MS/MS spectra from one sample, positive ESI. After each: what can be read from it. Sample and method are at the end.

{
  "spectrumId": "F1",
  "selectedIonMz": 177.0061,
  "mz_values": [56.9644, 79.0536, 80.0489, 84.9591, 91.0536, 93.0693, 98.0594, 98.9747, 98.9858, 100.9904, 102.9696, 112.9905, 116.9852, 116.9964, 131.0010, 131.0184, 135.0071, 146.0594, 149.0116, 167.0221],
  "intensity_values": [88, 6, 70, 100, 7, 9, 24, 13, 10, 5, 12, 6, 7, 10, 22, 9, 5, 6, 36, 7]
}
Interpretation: Reads as calcium adduct ion (CaC4H9O5+). (p = 0.90). Eluted at 250 s.

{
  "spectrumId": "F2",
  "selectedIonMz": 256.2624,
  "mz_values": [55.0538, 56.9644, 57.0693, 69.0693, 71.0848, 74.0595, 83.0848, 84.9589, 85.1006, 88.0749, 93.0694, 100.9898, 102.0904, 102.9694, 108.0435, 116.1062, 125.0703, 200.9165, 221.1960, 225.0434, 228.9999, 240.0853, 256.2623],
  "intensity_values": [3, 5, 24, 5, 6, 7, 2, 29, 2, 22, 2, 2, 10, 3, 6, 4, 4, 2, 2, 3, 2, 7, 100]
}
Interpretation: Ion formula C16H34NO+; adduct and structure open. Class: Fatty Acyls. (p = 1.00). Eluted at 250 s.
Assigned peaks: 256.2623 precursor; 116.1062 C6H14NO+ (C10H20 lost); 102.0904 C5H12NO+ (C11H22 lost); 93.0694 C7H9+ (C9H25NO lost); 88.0749 C4H10NO+ (C12H24 lost); 85.1006 C6H13+ (C10H21NO lost); 83.0848 C6H11+ (C10H23NO lost); 74.0595 C3H8NO+ (C13H26 lost); 71.0848 C5H11+ (C11H23NO lost); 69.0693 C5H9+ (C11H25NO lost); 57.0693 C4H9+ (C12H25NO lost); 55.0538 C4H7+

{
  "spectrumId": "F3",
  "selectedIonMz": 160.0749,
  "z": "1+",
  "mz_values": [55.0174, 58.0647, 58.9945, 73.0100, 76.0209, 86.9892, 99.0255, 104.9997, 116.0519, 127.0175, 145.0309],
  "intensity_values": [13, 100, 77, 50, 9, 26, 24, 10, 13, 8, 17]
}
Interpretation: Ion formula C10H10NO+; adduct and structure open. This scan alone may not settle the call. Much of the strong signal is not assigned to this ion. Eluted at 250 s.

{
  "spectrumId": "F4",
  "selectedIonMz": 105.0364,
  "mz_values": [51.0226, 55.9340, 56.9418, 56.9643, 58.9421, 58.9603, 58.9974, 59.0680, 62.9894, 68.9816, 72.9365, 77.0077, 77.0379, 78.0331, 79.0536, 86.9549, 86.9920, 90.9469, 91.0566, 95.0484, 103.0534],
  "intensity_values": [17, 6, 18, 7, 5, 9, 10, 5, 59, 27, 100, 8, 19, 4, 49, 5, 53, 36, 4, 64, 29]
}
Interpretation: Ion formula probably C4H9OS+. The call may need more than this one scan. Much of the strong signal is not assigned to this ion. Eluted at 251 s.

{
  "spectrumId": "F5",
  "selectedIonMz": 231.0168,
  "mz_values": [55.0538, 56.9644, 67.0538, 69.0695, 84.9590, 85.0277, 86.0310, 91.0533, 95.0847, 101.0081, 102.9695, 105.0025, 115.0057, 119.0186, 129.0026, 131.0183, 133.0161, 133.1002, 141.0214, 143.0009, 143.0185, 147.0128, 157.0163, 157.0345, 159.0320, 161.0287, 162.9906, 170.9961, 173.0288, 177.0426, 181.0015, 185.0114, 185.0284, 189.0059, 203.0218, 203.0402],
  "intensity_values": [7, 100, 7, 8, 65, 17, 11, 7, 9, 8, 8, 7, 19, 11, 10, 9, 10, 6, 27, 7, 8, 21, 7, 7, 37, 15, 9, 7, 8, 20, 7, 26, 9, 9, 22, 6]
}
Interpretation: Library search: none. No confident formula. Losses from the precursor: CO to 203.0218, CH2O2 to 185.0114, C6H10O4 to 84.9590. Low-mass fragments fit 85.0277 C4H5O2+, 67.0538 C5H7+, 55.0538 C4H7+. Eluted at 251 s.

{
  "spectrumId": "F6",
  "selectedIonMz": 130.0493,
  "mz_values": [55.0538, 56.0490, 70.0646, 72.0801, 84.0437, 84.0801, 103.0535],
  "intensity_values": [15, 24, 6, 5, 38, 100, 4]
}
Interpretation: C5H8NO3+; most likely C5H7NO3 as [M+H]+. No structure assigned. Eluted at 252 s.

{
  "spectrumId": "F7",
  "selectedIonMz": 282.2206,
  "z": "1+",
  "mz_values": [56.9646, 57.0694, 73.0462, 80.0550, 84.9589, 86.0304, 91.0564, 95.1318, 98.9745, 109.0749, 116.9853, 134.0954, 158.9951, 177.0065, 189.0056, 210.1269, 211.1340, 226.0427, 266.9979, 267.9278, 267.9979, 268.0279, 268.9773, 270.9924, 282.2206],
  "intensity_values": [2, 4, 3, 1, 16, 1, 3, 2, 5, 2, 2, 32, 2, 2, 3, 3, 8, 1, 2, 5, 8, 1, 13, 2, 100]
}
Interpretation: Ion formula C20H28N+; adduct and structure open. Eluted at 252 s.

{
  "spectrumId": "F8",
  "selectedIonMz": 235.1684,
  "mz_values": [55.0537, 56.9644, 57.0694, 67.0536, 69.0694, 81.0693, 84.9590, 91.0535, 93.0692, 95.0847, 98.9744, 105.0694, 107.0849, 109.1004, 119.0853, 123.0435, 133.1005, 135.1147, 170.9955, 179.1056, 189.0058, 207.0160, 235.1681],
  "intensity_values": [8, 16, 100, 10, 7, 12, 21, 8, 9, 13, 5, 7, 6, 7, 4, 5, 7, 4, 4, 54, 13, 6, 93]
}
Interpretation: Tentatively 3,5-Ditert-butyl-4-hydroxybenzaldehyde, CC(C)(C)c1cc(C=O)cc(C(C)(C)C)c1O or a related isomer (C15H22O2, [M+H]+). (p = 0.53). Eluted at 253 s.
Assigned peaks: 235.1681 precursor; 179.1056 C11H15O2+ (C4H8 lost); 133.1005 C10H13+ (C5H10O2 lost); 123.0435 C7H7O2+ (C8H16 lost); 119.0853 C9H11+ (C6H12O2 lost); 109.1004 C8H13+ (C7H10O2 lost); 107.0849 C8H11+ (C7H12O2 lost); 105.0694 C8H9+ (C7H14O2 lost); 95.0847 C7H11+ (C8H12O2 lost); 93.0692 C7H9+ (C8H14O2 lost); 91.0535 C7H7+ (C8H16O2 lost); 81.0693 C6H9+ (C9H14O2 lost); 69.0694 C5H9+ (C10H14O2 lost); 67.0536 C5H7+ (C10H16O2 lost); 57.0694 C4H9+ (C11H14O2 lost); 55.0537 C4H7+ (C11H16O2 lost)
Ranked candidates for C15H22O2 [M+H]+: 3,5-Ditert-butyl-4-hydroxybenzaldehyde, CC(C)(C)c1cc(C=O)cc(C(C)(C)C)c1O, p=36%; 3,5-Di-tert-butylsalicylaldehyde, CC(C)(C)c1cc(C=O)c(O)c(C(C)(C)C)c1, p=12%; something else, p=52%

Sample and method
Source: Homo sapiens
Instrument: Orbitrap Fusion Lumos
Material: plasma (NIST RM 8231 suite)
Method: C18 HSS T3, positive mode
Group: suite 2 material A
Extract: cold ethanol protein precipitation
Dataset: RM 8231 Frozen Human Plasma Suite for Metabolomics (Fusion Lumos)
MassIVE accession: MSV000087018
